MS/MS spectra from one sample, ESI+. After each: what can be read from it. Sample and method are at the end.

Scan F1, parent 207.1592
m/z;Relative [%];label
55.055;16;C4H7+
57.071;36;C4H9+
59.050;2;
73.065;2;
83.086;6;C6H11+
89.060;100;C4H9O2+
101.097;15;C6H13O+
107.071;4;
109.029;7;
115.964;4;
119.086;2;
121.065;6;
125.006;3;
133.086;9;C6H13O3+ loss of C4H10O
133.975;2;
134.061;3;
149.096;3;
151.097;5;C6H15O4+ loss of C4H8
165.978;2;
166.986;5;
189.164;2;
207.158;2;C10H23O4+ (precursor)
Interpretation: Likely Triethylene glycol monobutyl ether, CCCCOCCOCCOCCO or a close isomer (C10H22O4, [M+H]+). Class: Organooxygen compounds. (p = 0.72). Elutes at 8.6 min.
Structure candidates for C10H22O4 [M+H]+, most likely first: Triethylene glycol monobutyl ether, CCCCOCCOCCOCCO (0.44); none of these (0.56)

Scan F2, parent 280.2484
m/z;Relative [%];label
55.055;14;C4H7+
57.071;24;C4H9+
67.055;7;C5H7+
69.034;9;C4H5O+
69.070;10;C5H9+
72.045;9;
74.097;9;
81.070;10;C6H9+
83.086;11;C6H11+
89.060;100;
95.086;12;C7H11+
101.096;20;C6H13O+
109.101;8;C8H13+
111.081;10;C7H11O+
112.076;6;
133.086;33;
145.122;16;C8H17O2+
151.039;19;
151.097;36;C6H15O4+
167.993;9;
207.159;47;C10H23O4+ loss of C4H11N
216.960;13;
Interpretation: [M+NH4]+ of C14H30O4; best candidate, uncertain: 1-[2-[2-(2-butoxyethoxy)ethoxy]ethoxy]butane, CCCCOCCOCCOCCOCCCC. (p = 0.64). Elutes at 8.6 min.
Structure candidates for C14H30O4 [M+NH4]+, most likely first: 1-[2-[2-(2-butoxyethoxy)ethoxy]ethoxy]butane, CCCCOCCOCCOCCOCCCC (0.64); CC(C)COCCOCCOCCOCC(C)C (0.04); none of these (0.32)

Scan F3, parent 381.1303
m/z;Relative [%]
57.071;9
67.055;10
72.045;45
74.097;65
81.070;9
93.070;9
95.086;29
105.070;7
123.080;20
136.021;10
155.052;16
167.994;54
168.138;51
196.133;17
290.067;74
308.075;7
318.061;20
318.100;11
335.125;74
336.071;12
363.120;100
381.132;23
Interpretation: Formula candidates: C18H25N2O3S2+, score 0.61; C17H21N2O8+, score 0.39. The first would be C18H24N2O3S2 as [M+H]+. If C18H25N2O3S2+: fragments: 363.120 C18H23N2O2S2+, 335.125 C17H23N2OS2+, 318.100 C17H20NOS2+, 290.067 C15H16NOS2+, 168.138 C10H18NO+, 167.994 C7H6NS2+, 155.052 C8H11OS+, 136.021 C7H6NS+, 123.080 C8H11O+, 105.070 C8H9+, 95.086 C7H11+, 93.070 C7H9+, 81.070 C6H9+, 74.097 C4H12N+, 72.045 C3H6NO+, 67.055 C5H7+, 57.071 C4H9+. Losses from the precursor: H2O to 363.120, CH2O2 to 335.125, C3H9NO2 to 290.067. Elutes at 8.5 min.

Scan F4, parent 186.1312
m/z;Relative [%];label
55.935;1;
57.071;2;C4H9+
58.996;2;C2H3S+
67.055;4;C5H7+
69.071;2;C5H9+
72.045;12;
84.081;1;C5H10N+
86.097;18;C5H12N+
88.076;1;
95.086;1;
101.042;10;C5H9S+ loss of C5H11N
112.076;5;
130.123;1;
146.961;1;
170.979;1;
186.131;100;C10H20NS+ (precursor)
Interpretation: Tentative composition C10H20NS+. (p = 0.56). Elutes at 8.5 min.

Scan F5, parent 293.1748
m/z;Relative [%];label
57.071;45;C4H9+
67.055;5;C5H7+
93.070;6;C7H9+
95.050;5;C6H7O+
95.086;5;C7H11+
111.044;15;C6H7O2+
121.101;5;C9H13+
125.060;7;C7H9O2+
135.044;5;C8H7O2+
142.069;26;
149.096;6;C10H13O+
153.055;25;C8H9O3+
163.039;5;C9H7O3+
163.112;9;C11H15O+
181.050;37;C9H9O4+
181.122;9;C11H17O2+
191.107;34;C12H15O2+
195.102;14;C11H15O3+ loss of C6H10O
209.117;100;C12H17O3+ loss of C5H8O
219.101;15;C13H15O3+ loss of C4H10O
237.112;75;C13H17O4+ loss of C4H8
275.201;5;
Interpretation: C17H25O4+; most likely C17H24O4 as [M+H]+. No structure assigned. (p = 0.80). Elutes at 8.6 min.

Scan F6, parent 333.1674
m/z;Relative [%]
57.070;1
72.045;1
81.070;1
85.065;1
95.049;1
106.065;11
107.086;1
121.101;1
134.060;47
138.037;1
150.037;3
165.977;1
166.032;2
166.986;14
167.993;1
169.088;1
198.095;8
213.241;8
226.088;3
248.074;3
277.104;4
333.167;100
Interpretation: The ion is C17H26NaO5+. This ion alone may not settle the call. Elutes at 8.6 min.

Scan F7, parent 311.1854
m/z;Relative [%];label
57.071;15;C4H9+
83.050;1;
111.044;7;C6H7O2+
125.060;2;
153.055;13;C8H9O3+
163.112;1;
181.050;5;C9H9O4+
181.122;4;
191.107;7;C12H15O2+
209.117;100;C12H17O3+
219.102;1;
237.112;49;C13H17O4+ loss of C4H10O
255.123;6;C13H19O5+ loss of C4H8
Interpretation: C17H27O5+; most likely C17H26O5 as [M+H]+. No structure assigned. (p = 0.89). Elutes at 8.6 min.

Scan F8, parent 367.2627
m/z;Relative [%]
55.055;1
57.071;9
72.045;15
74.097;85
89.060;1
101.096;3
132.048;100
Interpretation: Small ions: 74.097 C4H12N+, 72.045 C3H6NO+, 57.071 C4H9+. Elutes at 8.5 min.

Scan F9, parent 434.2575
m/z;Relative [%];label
55.055;35;C4H7+
67.055;100;C5H7+
69.071;45;C5H9+
71.086;33;C5H11+
72.045;58;C3H6NO+
74.097;44;C4H12N+
79.055;33;C6H7+
81.070;83;C6H9+
83.086;38;C6H11+
87.027;37;C4H7S+
90.055;71;C3H8NO2+
93.070;64;C7H9+
95.086;61;C7H11+
97.011;62;C5H5S+
99.081;30;C6H11O+
107.086;34;C8H11+
109.102;48;C8H13+
111.027;66;C6H7S+
121.101;35;C9H13+
167.089;46;C10H15S+
309.188;60;C18H29O2S+
327.199;91;C18H31O3S+
Interpretation: Tentative composition C21H40NO6S+. (p = 0.55). Elutes at 8.5 min.

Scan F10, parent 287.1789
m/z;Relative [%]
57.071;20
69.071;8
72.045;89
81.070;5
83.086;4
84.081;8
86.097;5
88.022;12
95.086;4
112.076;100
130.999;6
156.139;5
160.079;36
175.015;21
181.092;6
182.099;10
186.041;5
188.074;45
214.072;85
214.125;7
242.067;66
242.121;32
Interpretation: Losses from the precursor: C2H7N to 242.121. Small ions: 112.076 C6H10NO+, 86.097 C5H12N+, 84.081 C5H10N+, 72.045 C3H6NO+, 69.071 C5H9+. Elutes at 8.5 min.

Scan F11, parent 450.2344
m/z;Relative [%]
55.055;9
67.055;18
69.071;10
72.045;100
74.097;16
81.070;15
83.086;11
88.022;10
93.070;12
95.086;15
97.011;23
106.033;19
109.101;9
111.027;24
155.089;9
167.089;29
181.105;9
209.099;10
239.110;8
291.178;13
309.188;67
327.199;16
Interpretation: Small ions: 109.101 C8H13+, 95.086 C7H11+, 93.070 C7H9+, 83.086 C6H11+, 81.070 C6H9+, 74.097 C4H12N+, 72.045 C3H6NO+, 69.071 C5H9+, 67.055 C5H7+, 55.055 C4H7+. Elutes at 8.5 min.

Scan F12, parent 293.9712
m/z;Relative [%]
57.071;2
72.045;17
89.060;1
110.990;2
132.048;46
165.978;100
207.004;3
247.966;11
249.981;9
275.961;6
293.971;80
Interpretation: Losses from the precursor: CH2O2 to 247.966. Small ions: 72.045 C3H6NO+. Elutes at 8.5 min.

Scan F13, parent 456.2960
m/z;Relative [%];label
67.055;18;C5H7+
69.070;30;C5H9+
71.050;36;C4H7O+
74.097;100;C4H12N+
81.070;57;C6H9+
93.070;19;C7H9+
95.050;37;C6H7O+
97.065;18;C6H9O+
99.081;19;C6H11O+
109.065;57;C7H9O+
112.076;21;C6H10NO+
121.102;23;C9H13+
123.081;92;C8H11O+
127.075;20;C7H11O2+
130.086;64;C6H12NO2+
131.086;16;C10H11+
159.116;18;C12H15+
177.127;16;C12H17O+
223.133;20;C13H19O3+
237.149;18;C14H21O3+
273.185;25;
291.195;78;
Interpretation: Tentative composition C24H42NO7+. (p = 0.72). Elutes at 8.6 min.

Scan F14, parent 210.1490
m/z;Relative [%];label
72.045;33;C3H6NO+
109.029;1;
165.091;100;C10H13O2+ loss of C2H7N
210.149;52;C12H20NO2+ (precursor)
Interpretation: C12H20NO2+; most likely C12H19NO2 as [M+H]+. No structure assigned. (p = 0.88). Elutes at 8.6 min.

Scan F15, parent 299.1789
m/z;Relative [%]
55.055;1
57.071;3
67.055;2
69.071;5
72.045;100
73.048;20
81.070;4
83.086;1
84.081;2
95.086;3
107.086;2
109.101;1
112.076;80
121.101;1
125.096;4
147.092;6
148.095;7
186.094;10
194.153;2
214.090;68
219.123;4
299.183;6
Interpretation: Formula candidates: C15H27N2O2S+, score 0.58. The first would be C15H26N2O2S as [M+H]+. If C15H27N2O2S+: fragments: 214.090 C10H16NO2S+, 147.092 C9H11N2+, 112.076 C6H10NO+, 72.045 C3H6NO+, 69.071 C5H9+. Elutes at 8.6 min.

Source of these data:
MS platform: Q Exactive HF
Preparation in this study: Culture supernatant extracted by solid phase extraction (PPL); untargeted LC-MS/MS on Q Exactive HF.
Study design: Exo-metabolomics of culture supernatant from iron oxidizing bacteria, compared with medium blanks. Supernatants were solid phase extracted and analysed by untargeted LC-MS/MS.
Extract: solid phase extraction (PPL)
Material: culture supernatant
Study: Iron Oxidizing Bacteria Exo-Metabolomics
